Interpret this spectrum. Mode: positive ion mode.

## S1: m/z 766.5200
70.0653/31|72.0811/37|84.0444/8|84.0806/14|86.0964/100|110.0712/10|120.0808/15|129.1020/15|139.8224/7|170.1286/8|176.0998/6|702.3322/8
Unassigned. Retention time: 5.5 min.

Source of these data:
Mass spectrometer: Q Exactive
Run type: blank
Title: ABX 3D Mouse Plates 22-28
Keywords: 3DMouse
MassIVE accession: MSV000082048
